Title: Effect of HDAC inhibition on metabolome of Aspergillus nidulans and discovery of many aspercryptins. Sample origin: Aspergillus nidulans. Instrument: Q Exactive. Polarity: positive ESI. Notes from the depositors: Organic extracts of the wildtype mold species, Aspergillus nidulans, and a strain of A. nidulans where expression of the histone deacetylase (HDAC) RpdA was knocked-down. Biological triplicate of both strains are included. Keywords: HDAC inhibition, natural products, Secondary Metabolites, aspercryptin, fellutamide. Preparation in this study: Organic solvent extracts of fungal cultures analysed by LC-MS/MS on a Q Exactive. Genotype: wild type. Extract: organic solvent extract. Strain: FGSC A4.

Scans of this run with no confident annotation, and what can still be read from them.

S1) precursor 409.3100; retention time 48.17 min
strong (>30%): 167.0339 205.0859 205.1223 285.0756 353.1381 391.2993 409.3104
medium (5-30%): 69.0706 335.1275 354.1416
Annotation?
Ion formula C28H41O2+; adduct and structure open. This scan alone may not settle the call. Some main peaks are unassigned, so the spectrum may be mixed.

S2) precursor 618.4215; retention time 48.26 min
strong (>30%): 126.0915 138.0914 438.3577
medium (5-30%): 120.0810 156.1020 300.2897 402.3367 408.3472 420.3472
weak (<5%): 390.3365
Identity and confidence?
Likely the lipid HexCer 26:2;O4 (C32H59NO10, [M+H]+). (p = 0.83).
Assigned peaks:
  m/z 120.0810 C8H10N+
  m/z 126.0915 C7H12NO+
  m/z 138.0914 C8H12NO+
  m/z 156.1020 C8H14NO2+
  m/z 300.2897 C18H38NO2+
  m/z 390.3365 C25H44NO2+
  m/z 408.3472 C25H46NO3+
  m/z 420.3472 C26H46NO3+ loss of C6H14O7
  m/z 438.3577 C26H48NO4+ loss of C6H12O6

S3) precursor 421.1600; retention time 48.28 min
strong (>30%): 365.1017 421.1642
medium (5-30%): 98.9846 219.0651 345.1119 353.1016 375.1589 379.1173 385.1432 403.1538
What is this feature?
No annotation.
